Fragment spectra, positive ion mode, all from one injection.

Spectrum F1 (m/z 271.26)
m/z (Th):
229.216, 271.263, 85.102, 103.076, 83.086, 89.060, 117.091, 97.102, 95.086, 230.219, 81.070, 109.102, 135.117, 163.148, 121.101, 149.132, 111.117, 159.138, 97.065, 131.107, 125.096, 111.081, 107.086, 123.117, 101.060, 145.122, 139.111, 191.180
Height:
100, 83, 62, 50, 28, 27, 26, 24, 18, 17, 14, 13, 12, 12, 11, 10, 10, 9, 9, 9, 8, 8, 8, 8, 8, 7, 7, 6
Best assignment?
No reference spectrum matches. Formula: undetermined. Eluted at 7.6 min.

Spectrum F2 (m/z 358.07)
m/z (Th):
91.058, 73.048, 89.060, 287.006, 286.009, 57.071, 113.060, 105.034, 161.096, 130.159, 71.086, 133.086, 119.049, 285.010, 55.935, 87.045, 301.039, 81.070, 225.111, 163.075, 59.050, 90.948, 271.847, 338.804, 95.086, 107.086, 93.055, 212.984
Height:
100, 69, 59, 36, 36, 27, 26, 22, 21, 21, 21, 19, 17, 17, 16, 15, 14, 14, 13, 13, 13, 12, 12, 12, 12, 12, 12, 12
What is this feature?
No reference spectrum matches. Formula: undetermined. Small ions: 130.159 C8H20N+, 113.060 C6H9O2+, 107.086 C8H11+, 95.086 C7H11+, 93.055 C3H9O3+, 89.060 C4H9O2+, 87.045 C4H7O2+, 81.070 C6H9+, 71.086 C5H11+, 59.050 C3H7O+. Eluted at 7.6 min.

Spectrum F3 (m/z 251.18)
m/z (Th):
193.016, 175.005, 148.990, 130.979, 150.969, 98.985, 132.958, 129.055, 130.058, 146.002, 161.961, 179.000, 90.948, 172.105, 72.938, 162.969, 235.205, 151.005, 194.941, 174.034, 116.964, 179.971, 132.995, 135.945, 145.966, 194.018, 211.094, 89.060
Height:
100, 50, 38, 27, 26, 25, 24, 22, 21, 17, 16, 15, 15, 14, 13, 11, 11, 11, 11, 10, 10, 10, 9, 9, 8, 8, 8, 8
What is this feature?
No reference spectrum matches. Formula: undetermined. Small ions: 89.060 C4H9O2+. Eluted at 7.6 min.

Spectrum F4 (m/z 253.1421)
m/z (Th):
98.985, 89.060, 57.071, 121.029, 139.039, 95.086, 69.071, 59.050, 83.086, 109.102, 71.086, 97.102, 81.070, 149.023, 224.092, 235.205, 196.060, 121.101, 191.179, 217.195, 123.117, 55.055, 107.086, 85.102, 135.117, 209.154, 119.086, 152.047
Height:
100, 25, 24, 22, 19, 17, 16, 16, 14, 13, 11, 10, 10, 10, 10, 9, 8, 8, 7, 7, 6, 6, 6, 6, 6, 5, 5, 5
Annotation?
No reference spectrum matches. Formula: undetermined. Small ions: 135.117 C10H15+, 123.117 C9H15+, 121.101 C9H13+, 119.086 C9H11+, 109.102 C8H13+, 107.086 C8H11+, 97.102 C7H13+, 95.086 C7H11+, 89.060 C4H9O2+, 85.102 C6H13+, 83.086 C6H11+, 81.070 C6H9+, 71.086 C5H11+, 69.071 C5H9+, 59.050 C3H7O+, 57.071 C4H9+. Eluted at 7.6 min.

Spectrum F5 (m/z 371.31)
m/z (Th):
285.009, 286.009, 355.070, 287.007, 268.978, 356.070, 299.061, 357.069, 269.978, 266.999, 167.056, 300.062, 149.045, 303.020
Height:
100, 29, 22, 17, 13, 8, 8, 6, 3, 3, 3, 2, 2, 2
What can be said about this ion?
Likely siloxane background ion. (p = 0.95). Eluted at 7.7 min.

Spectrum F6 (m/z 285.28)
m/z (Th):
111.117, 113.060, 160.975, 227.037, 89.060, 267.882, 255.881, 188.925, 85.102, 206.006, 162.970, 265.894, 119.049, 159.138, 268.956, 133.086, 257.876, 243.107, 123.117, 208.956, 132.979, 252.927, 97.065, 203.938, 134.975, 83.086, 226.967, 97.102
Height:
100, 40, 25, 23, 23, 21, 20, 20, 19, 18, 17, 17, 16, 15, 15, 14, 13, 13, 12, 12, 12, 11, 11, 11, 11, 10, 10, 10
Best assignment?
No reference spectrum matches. Formula: undetermined. Small ions: 111.117 C8H15+, 97.102 C7H13+, 89.060 C4H9O2+, 85.102 C6H13+, 83.086 C6H11+. Eluted at 7.7 min.

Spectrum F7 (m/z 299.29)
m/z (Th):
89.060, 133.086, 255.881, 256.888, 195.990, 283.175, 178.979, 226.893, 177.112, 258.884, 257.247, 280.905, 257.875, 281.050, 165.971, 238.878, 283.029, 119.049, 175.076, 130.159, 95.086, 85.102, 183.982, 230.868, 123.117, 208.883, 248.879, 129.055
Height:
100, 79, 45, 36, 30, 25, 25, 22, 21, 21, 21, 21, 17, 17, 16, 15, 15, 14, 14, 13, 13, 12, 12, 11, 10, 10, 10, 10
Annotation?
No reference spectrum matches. Formula: undetermined. Small ions: 95.086 C7H11+, 89.060 C4H9O2+, 85.102 C6H13+. Eluted at 7.7 min.

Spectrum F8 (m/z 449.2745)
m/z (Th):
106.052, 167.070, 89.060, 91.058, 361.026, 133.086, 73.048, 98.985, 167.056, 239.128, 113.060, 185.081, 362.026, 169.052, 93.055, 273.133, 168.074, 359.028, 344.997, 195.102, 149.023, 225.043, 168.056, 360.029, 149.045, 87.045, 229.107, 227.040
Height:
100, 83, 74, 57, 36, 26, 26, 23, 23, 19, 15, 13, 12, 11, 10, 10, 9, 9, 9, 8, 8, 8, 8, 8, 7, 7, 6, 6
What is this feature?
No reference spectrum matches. Formula: undetermined. Small ions: 169.052 C9H5N4+, 113.060 C6H9O2+, 93.055 C3H9O3+, 89.060 C4H9O2+, 87.045 C4H7O2+. Eluted at 7.7 min.

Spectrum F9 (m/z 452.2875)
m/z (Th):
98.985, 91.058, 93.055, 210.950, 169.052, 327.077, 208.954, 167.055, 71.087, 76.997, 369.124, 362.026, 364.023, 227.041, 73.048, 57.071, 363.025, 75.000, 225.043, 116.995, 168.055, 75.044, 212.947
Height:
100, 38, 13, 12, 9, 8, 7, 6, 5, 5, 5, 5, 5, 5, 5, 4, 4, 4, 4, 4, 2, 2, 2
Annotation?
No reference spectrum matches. Formula: undetermined. Small ions: 169.052 C9H5N4+, 93.055 C3H9O3+. Eluted at 7.7 min.

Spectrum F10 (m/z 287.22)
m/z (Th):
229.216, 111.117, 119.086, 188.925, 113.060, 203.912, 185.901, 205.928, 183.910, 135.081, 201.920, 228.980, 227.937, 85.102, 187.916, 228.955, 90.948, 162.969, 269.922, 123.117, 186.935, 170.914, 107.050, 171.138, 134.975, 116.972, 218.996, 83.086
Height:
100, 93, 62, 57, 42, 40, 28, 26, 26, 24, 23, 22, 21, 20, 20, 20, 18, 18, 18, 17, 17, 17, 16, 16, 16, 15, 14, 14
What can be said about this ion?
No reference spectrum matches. Formula: undetermined. Small ions: 85.102 C6H13+, 83.086 C6H11+. Eluted at 7.7 min.

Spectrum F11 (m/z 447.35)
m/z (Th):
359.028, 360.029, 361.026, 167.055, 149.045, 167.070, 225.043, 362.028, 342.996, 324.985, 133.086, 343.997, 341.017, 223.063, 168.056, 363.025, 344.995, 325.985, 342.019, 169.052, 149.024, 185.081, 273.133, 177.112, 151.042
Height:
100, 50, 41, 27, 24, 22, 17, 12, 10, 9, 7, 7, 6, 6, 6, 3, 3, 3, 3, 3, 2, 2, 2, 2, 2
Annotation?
Likely siloxane background ion. (p = 0.95). Eluted at 7.7 min.

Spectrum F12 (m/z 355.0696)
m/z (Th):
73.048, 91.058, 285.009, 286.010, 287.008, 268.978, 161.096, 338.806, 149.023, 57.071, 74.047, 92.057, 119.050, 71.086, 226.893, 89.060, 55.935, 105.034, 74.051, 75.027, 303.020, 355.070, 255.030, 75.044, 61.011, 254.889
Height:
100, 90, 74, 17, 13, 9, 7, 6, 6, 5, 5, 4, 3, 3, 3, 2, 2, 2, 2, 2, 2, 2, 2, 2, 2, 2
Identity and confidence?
Likely siloxane background ion. (p = 0.95). Eluted at 7.7 min.

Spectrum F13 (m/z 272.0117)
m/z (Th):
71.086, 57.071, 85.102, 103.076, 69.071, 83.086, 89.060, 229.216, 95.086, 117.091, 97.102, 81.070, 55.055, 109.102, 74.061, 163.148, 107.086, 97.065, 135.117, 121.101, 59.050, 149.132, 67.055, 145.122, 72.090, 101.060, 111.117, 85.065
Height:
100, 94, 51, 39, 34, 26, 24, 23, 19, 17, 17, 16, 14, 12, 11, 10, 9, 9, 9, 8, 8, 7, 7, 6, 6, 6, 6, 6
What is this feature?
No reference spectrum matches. Formula: undetermined. Small ions: 71.086 C5H11+, 69.071 C5H9+, 67.055 C5H7+, 59.050 C3H7O+. Eluted at 7.7 min.

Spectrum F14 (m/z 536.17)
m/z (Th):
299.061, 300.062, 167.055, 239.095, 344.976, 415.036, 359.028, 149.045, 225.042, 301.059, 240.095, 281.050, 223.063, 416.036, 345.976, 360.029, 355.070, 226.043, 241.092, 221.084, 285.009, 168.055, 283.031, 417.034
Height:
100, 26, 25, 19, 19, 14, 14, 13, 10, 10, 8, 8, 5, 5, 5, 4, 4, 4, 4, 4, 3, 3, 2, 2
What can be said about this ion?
Likely siloxane background ion. (p = 0.95). Eluted at 7.7 min.

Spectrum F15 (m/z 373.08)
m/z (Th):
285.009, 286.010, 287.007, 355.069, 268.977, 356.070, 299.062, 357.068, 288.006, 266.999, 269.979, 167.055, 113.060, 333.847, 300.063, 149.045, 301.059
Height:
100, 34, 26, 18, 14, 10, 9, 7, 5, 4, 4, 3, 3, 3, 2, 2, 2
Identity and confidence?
Likely siloxane background ion. (p = 0.95). Eluted at 7.8 min.

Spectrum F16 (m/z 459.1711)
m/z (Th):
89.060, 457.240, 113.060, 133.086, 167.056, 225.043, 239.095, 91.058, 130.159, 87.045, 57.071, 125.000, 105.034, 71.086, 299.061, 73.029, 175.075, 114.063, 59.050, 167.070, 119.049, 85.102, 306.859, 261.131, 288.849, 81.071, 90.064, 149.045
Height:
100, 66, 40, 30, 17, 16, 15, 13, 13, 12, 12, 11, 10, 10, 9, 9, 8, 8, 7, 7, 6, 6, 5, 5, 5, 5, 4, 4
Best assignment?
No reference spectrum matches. Formula: undetermined. Small ions: 130.159 C8H20N+, 113.060 C6H9O2+, 89.060 C4H9O2+, 87.045 C4H7O2+, 85.102 C6H13+, 73.029 C3H5O2+, 71.086 C5H11+, 59.050 C3H7O+, 57.071 C4H9+. Eluted at 7.8 min.

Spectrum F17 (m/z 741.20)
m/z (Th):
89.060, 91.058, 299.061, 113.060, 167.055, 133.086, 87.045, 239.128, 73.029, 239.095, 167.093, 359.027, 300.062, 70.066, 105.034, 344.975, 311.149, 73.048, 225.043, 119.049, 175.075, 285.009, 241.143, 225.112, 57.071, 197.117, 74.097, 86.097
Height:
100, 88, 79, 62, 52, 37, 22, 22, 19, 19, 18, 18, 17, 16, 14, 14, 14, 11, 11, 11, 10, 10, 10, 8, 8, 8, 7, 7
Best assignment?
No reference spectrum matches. Formula: undetermined. Small ions: 113.060 C6H9O2+, 89.060 C4H9O2+, 87.045 C4H7O2+, 86.097 C5H12N+, 74.097 C4H12N+, 73.029 C3H5O2+, 70.066 C4H8N+. Eluted at 7.8 min.

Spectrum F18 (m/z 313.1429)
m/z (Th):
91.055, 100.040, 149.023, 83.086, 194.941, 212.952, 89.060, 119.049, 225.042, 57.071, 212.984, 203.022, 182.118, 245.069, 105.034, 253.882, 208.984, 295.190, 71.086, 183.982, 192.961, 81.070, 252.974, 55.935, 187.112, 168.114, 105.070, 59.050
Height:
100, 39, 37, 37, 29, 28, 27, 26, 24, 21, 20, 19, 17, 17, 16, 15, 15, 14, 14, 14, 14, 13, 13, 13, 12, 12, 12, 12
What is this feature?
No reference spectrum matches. Formula: undetermined. Small ions: 105.070 C8H9+, 100.040 C4H6NO2+, 91.055 C7H7+, 89.060 C4H9O2+, 83.086 C6H11+, 81.070 C6H9+, 71.086 C5H11+, 59.050 C3H7O+, 57.071 C4H9+. Eluted at 7.8 min.

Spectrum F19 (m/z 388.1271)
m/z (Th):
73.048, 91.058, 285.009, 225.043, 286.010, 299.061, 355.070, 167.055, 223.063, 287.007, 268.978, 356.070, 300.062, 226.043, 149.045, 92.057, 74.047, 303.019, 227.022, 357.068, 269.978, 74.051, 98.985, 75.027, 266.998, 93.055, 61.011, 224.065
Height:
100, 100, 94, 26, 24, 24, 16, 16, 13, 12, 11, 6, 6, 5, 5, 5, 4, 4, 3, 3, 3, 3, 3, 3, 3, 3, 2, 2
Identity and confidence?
Likely siloxane background ion. (p = 0.95). Eluted at 7.8 min.

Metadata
Sample origin: Theonella swinhoei
MS platform: Q Exactive
Preparation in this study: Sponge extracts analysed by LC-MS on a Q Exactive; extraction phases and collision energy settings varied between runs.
Title: Theonella swinhoei (white chemotype)
